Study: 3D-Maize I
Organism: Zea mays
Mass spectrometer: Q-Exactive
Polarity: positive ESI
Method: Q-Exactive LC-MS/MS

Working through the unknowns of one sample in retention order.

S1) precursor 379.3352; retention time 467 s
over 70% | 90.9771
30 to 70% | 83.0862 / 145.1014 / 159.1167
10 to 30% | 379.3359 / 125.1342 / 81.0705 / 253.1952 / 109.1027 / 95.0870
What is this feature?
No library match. No confident formula. By mass alone: 159.1167 C12H15+, 145.1014 C11H13+, 83.0862 C6H11+, 81.0705 C6H9+.

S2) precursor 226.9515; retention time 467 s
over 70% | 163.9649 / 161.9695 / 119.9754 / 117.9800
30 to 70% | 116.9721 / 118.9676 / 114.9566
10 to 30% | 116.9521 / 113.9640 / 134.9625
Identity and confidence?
Reads as inorganic or metal-containing ion. (p = 0.80)

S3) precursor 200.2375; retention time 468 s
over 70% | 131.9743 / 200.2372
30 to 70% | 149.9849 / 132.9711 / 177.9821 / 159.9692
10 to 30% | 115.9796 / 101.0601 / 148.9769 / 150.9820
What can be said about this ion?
Tentative composition C13H30N+. This spectrum alone may not be enough to confirm it. Some main peaks are unassigned, so the spectrum may be mixed.

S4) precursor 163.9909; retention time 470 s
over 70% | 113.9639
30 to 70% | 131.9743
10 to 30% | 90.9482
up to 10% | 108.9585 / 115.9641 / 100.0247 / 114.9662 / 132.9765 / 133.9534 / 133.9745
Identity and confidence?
Reads as inorganic or metal-containing ion. (p = 0.80)

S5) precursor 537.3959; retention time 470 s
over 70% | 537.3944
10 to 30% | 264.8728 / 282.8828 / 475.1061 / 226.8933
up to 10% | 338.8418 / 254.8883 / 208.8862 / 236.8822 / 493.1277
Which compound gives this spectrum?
Tentative composition C35H53O4+. A better scan would help confirm this.

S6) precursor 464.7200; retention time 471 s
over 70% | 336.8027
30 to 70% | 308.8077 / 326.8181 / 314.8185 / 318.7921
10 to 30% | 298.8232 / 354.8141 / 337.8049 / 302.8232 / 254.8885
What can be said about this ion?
Reads as inorganic or metal-containing ion. (p = 0.80)

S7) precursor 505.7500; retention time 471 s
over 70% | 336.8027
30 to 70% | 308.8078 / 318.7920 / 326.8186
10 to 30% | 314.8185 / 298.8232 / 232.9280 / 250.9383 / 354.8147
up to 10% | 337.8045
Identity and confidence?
Reads as inorganic or metal-containing ion. (p = 0.80)

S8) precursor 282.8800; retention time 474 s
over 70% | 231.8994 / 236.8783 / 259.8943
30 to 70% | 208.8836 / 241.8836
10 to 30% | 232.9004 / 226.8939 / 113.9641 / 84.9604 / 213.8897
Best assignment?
Reads as inorganic or metal-containing ion. (p = 0.80)

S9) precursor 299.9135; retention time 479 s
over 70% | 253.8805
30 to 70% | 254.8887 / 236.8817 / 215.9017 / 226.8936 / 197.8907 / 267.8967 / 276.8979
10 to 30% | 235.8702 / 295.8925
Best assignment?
Reads as inorganic or metal-containing ion. (p = 0.80)

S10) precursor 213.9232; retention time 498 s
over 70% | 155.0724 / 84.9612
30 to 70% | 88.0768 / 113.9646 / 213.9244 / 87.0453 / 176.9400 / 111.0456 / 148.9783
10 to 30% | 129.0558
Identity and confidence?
Likely iron adduct ion: FeC5H3N2O2Cl+. (p = 0.87)

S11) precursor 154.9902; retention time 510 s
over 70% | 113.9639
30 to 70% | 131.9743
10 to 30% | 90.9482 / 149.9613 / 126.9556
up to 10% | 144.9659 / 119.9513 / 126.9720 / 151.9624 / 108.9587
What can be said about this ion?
Reads as inorganic or metal-containing ion. (p = 0.80)

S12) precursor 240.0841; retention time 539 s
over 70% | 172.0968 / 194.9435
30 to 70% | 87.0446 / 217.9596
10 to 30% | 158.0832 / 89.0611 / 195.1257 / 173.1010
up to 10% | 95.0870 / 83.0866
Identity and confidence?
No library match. No confident formula. By mass alone: 87.0446 C4H7O2+.
